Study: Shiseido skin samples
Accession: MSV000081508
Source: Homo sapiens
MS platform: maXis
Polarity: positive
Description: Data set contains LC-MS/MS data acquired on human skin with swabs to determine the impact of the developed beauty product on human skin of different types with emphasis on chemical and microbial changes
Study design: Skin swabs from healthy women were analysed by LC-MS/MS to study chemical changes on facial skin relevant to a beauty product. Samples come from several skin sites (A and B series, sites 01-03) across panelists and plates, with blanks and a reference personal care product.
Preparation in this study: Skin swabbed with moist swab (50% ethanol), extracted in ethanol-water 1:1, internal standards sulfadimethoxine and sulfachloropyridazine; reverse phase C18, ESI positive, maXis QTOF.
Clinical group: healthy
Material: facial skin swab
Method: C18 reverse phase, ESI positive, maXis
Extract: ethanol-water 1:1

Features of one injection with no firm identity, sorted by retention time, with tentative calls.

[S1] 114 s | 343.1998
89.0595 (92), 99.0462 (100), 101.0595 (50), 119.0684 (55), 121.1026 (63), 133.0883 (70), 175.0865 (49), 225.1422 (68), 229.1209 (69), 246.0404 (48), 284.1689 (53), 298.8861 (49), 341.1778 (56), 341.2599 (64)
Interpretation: Small ions: 121.1026 C9H13+, 89.0595 C4H9O2+. Possible markers: 89.0595 (polyethylene glycol unit). Formula: undetermined. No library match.

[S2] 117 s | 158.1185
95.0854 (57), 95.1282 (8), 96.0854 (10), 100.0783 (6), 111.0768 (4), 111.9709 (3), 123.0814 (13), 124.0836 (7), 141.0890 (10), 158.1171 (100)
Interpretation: Ion formula C8H16NO2+; adduct and structure open. This scan alone may not settle the call.
Fragment ions: 95.0854: C7H11+ (CH5NO2 lost); 123.0814: C8H11O+ (H2O + NH3 lost); 158.1171: C8H16NO2+ precursor

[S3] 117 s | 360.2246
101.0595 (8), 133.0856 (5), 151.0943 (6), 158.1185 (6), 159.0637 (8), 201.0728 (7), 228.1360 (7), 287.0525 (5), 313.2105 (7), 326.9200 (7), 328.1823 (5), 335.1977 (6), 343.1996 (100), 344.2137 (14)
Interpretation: Neutral losses: NH3 to 343.1996. Ranked ion formulas (unconfirmed): C20H30N3O3+ (56% of fragment height). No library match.

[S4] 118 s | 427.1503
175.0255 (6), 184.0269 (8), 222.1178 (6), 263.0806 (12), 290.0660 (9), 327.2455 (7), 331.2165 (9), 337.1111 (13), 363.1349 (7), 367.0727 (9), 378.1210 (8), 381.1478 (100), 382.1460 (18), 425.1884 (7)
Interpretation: Ion formula probably C23H21F2N2O4+. This scan alone may not settle the call.

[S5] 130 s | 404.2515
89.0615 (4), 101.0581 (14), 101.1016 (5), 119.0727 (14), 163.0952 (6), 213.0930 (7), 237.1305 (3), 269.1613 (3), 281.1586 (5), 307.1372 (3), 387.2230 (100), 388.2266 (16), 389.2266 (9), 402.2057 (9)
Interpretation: Neutral losses: NH3 to 387.2230. Formula: undetermined. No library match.

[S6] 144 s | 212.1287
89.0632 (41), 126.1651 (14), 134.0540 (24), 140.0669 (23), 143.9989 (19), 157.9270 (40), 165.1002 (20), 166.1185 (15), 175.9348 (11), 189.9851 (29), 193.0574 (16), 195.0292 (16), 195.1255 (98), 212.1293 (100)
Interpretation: Ion formula C11H18NO3+; adduct and structure open. This scan alone may not settle the call. Much of the strong signal is not assigned to this ion.

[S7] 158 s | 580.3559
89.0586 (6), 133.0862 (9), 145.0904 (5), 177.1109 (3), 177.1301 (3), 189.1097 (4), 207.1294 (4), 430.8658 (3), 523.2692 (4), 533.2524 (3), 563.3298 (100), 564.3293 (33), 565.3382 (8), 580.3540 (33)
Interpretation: Neutral losses: NH3 to 563.3298. Small ions: 89.0586 C4H9O2+. Formula: undetermined. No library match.

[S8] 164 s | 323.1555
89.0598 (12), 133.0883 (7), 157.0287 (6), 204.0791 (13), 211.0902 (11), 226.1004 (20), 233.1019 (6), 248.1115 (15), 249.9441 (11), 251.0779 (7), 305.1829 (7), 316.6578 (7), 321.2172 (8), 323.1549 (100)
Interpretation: Small ions: 89.0598 C4H9O2+. Possible markers: 89.0598 (polyethylene glycol unit). Formula: undetermined. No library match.
